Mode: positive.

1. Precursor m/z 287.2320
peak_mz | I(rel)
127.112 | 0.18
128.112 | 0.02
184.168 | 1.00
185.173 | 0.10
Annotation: [M+H]+ of C15H30N2O3, probably carboxymethyl-dimethyl-[3-(octanoylamino)propyl]azanium, CCCCCCCC(=O)NCCC[N+](C)(C)CC(=O)[O-]. (p = 0.82). Retention time: 4.1 min.
Structure candidates for C15H30N2O3 [M+H]+, most likely first: carboxymethyl-dimethyl-[3-(octanoylamino)propyl]azanium, CCCCCCCC(=O)NCCC[N+](C)(C)CC(=O)[O-]: 0.82; not listed: 0.18
Peak assignments: 184.168 = C11H22NO+ (*CCCNC(=O)CCCCCCC); 127.112 = C8H15O+ (*C(=O)CCCCCCC)

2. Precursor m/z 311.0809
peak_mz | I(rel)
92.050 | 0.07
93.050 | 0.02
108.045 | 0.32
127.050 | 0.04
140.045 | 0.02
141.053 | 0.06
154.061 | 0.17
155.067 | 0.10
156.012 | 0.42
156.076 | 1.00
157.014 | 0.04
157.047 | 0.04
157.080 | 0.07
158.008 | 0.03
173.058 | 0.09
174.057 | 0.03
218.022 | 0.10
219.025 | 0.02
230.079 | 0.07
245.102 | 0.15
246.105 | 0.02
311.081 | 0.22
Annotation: [M+H]+ of C12H14N4O4S, probably Sulfadimethoxine, COc1cc(NS(=O)(=O)c2ccc(N)cc2)nc(OC)n1. Class: Benzene and substituted derivatives. (p = 0.79). Retention time: 4.4 min.
Structure candidates for C12H14N4O4S [M+H]+, most likely first: Sulfadimethoxine, COc1cc(NS(=O)(=O)c2ccc(N)cc2)nc(OC)n1: 0.79; sulphamoprine, COc1cc(OC)nc(NS(=O)(=O)c2ccc(N)cc2)n1: 0.09; Sulfadoxine, COc1ncnc(NS(=O)(=O)c2ccc(N)cc2)c1OC: 0.05; not listed: 0.07
Peak assignments: 311.081 = precursor; 245.102 = C12H13N4O2+; 218.022 = C6H8N3O4S+ (*S(=O)(=O)Nc1cc(OC)nc(OC)n1); 156.076 = C6H10N3O2+ (*Nc1cc(OC)nc(OC)n1); 156.012 = C6H6NO2S+ (*S(=O)(=O)c1ccc(N)cc1); 154.061 = C6H8N3O2+ (*Nc1cc(OC)nc(OC)n1); 108.045 = C6H6NO+; 92.050 = C6H6N+ (*c1ccc(N)cc1)

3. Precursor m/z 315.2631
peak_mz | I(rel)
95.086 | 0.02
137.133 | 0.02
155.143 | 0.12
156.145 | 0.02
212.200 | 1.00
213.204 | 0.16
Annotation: Tentatively 2-[3-(decanoylamino)propyl-dimethylazaniumyl]acetate, CCCCCCCCCC(=O)NCCC[N+](C)(C)CC(=O)[O-] (C17H34N2O3, [M+H]+). (p = 0.54). Retention time: 5.1 min.
Structure candidates for C17H34N2O3 [M+H]+, most likely first: 2-[3-(decanoylamino)propyl-dimethylazaniumyl]acetate, CCCCCCCCCC(=O)NCCC[N+](C)(C)CC(=O)[O-]: 0.54; not listed: 0.46
Peak assignments: 212.200 = C13H26NO+; 155.143 = C10H19O+

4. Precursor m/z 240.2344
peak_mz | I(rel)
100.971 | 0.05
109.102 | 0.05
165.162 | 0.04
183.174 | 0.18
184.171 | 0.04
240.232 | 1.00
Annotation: Ion C15H30NO+, likely [M+H]+ of C15H29NO; structure open. (p = 0.82). Retention time: 5.9 min.
Peak assignments: 240.232 = precursor; 184.171 = C11H22NO+; 183.174 = C12H23O+; 165.162 = C12H21+; 109.102 = C8H13+

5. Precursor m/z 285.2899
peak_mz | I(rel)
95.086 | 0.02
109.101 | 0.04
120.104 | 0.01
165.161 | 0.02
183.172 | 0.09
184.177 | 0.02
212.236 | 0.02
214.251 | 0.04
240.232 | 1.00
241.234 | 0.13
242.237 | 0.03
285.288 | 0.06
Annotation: Likely N-[3-(Dimethylamino)propyl]dodecanamide, CCCCCCCCCCCC(=O)NCCCN(C)C or a close isomer (C17H36N2O, [M+H]+). Class: Fatty Acyls. (p = 0.89). Retention time: 6.0 min.
Structure candidates for C17H36N2O [M+H]+, most likely first: N-[3-(Dimethylamino)propyl]dodecanamide, CCCCCCCCCCCC(=O)NCCCN(C)C: 0.89; not listed: 0.11
Peak assignments: 285.288 = precursor; 240.232 = C15H30NO+; 214.251 = C14H32N+; 183.172 = C12H23O+; 109.101 = C8H13+

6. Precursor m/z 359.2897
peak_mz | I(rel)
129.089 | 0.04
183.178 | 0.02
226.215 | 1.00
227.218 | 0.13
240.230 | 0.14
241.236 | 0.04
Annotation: Ion C19H39N2O4+, likely [M+H]+ of C19H38N2O4; structure open. (p = 0.73). Retention time: 6.2 min.
Structure candidates for C19H38N2O4 [M+H]+, most likely first: CCCCCCCCCCCC(=O)NCCN(CCO)C(C)C(=O)O: 0.14; CCCCCCCCCCCC(=O)NCCN(CCO)CCC(=O)O: 0.11; not listed: 0.75
Peak assignments: 240.230 = C15H30NO+; 226.215 = C14H28NO+

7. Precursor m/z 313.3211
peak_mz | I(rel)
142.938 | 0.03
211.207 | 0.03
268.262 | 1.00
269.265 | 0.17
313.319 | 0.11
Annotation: Likely N-[3-(dimethylamino)propyl]tetradecanamide, CCCCCCCCCCCCCC(=O)NCCCN(C)C or a close isomer (C19H40N2O, [M+H]+). Class: Fatty Acyls. (p = 0.81). Retention time: 6.9 min.
Structure candidates for C19H40N2O [M+H]+, most likely first: N-[3-(dimethylamino)propyl]tetradecanamide, CCCCCCCCCCCCCC(=O)NCCCN(C)C: 0.81; not listed: 0.19
Peak assignments: 313.319 = precursor; 268.262 = C17H34NO+

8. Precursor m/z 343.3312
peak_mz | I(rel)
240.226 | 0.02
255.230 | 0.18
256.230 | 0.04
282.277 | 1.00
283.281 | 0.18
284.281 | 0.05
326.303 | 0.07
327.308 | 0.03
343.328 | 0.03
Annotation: Ion C20H43N2O2+, likely [M+H]+ of C20H42N2O2; structure open. (p = 0.99). Retention time: 7.4 min.
Structure candidates for C20H42N2O2 [M+H]+, most likely first: N-[2-(2-hydroxyethylamino)ethyl]hexadecanamide, CCCCCCCCCCCCCCCC(=O)NCCNCCO: 0.30; CCCCCCCCCCCCCCCC(=O)N(CCN)CCO (in silico): 0.09; not listed: 0.61
Peak assignments: 343.328 = precursor; 326.303 = C20H40NO2+; 282.277 = C18H36NO+; 256.230 = C15H30NO2+; 255.230 = C16H31O2+

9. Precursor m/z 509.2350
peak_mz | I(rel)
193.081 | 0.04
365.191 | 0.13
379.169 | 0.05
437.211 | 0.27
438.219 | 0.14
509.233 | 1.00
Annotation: Ion formula probably C32H31N2O4+. What was isolated is the M+2 isotope of that ion. (p = 0.50). Retention time: 7.4 min.

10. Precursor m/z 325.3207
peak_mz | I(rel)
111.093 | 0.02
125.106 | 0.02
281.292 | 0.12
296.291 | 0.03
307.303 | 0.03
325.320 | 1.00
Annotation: Ion formula C20H41N2O+; adduct and structure open. This scan alone may not settle the call. (p = 0.93). Retention time: 7.6 min.
Structure candidates, most likely first: 1-(2-pentadecyl-2,4-dihydroimidazol-3-yl)ethanol, CCCCCCCCCCCCCCCC1N=CCN1C(C)O as [M+H]+: 0.16; 2-(2-pentadecyl-4,5-dihydroimidazol-1-yl)ethanol, CCCCCCCCCCCCCCCC1=NCCN1CCO as [M+H]+: 0.07; CCCCCCCCCCCCCCC1=NCC[N+]1(C)CCO as [M]+: 0.06; not listed: 0.71
Peak assignments: 325.320 = precursor; 281.292 = C18H37N2+; 125.106 = C7H13N2+; 111.093 = C6H11N2+

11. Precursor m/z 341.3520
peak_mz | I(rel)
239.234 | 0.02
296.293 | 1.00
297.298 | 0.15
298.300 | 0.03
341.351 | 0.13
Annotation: Likely N-[3-(dimethylamino)propyl]hexadecanamide, CCCCCCCCCCCCCCCC(=O)NCCCN(C)C or a close isomer (C21H44N2O, [M+H]+). Class: Fatty Acyls. (p = 0.74). Retention time: 7.6 min.
Structure candidates for C21H44N2O [M+H]+, most likely first: N-[3-(dimethylamino)propyl]hexadecanamide, CCCCCCCCCCCCCCCC(=O)NCCCN(C)C: 0.74; not listed: 0.26
Peak assignments: 341.351 = precursor; 296.293 = C19H38NO+

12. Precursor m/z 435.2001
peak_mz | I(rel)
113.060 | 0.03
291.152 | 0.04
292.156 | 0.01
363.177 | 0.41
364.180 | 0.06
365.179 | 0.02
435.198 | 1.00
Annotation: Formula candidates: C18H31N2O10+ (score 0.09, explains 100%). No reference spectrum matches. Retention time: 7.9 min.

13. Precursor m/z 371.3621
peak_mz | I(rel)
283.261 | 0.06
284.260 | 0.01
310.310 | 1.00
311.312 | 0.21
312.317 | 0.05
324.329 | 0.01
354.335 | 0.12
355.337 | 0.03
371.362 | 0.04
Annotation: Ion C22H47N2O2+, likely [M+H]+ of C22H46N2O2; structure open. (p = 0.99). Retention time: 8.1 min.
Structure candidates for C22H46N2O2 [M+H]+, most likely first: N-[2-(2-hydroxyethylamino)ethyl]octadecanamide, CCCCCCCCCCCCCCCCCC(=O)NCCNCCO: 0.30; N-(2-aminoethyl)-N-(2-hydroxyethyl)octadecanamide, CCCCCCCCCCCCCCCCCC(=O)N(CCN)CCO: 0.03; not listed: 0.67
Peak assignments: 371.362 = precursor; 354.335 = C22H44NO2+; 310.310 = C20H40NO+; 283.261 = C18H35O2+

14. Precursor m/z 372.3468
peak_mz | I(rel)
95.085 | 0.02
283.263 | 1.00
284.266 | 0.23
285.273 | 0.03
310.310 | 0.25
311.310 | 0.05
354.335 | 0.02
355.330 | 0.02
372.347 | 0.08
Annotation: Ion C22H46NO3+, likely [M+H]+ of C22H45NO3; structure open. (p = 0.82). Retention time: 8.2 min.
Structure candidates for C22H46NO3 [M]+, most likely first: 2-hexadecanoyloxyethyl-(2-hydroxyethyl)-dimethylazanium, CCCCCCCCCCCCCCCC(=O)OCC[N+](C)(C)CCO: 0.11; not listed: 0.89
Peak assignments: 372.347 = precursor; 310.310 = C20H40NO+; 283.263 = C18H35O2+

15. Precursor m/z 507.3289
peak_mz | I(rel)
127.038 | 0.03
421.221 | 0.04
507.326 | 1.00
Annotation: [M+H]+ of C29H46O7, probably CCCCCCCC(=O)OC1CCC2(C)OC2C(O)C2=C(C)C(=O)OC2(OC)CC(C)=CCCC1C. This scan alone may not settle the call. (p = 0.75). Retention time: 8.3 min.
Structure candidates for C29H46O7 [M+H]+, most likely first: CCCCCCCC(=O)OC1CCC2(C)OC2C(O)C2=C(C)C(=O)OC2(OC)CC(C)=CCCC1C: 0.75; not listed: 0.25
Peak assignments: 507.326 = precursor; 421.221 = C23H33O7+; 127.038 = C6H7O3+

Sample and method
Study organism: Homo sapiens
Instrument: maXis
Health: no asthma
Material: child mattress dust
Study: Mattress Dust
Keywords: asthma
Accession: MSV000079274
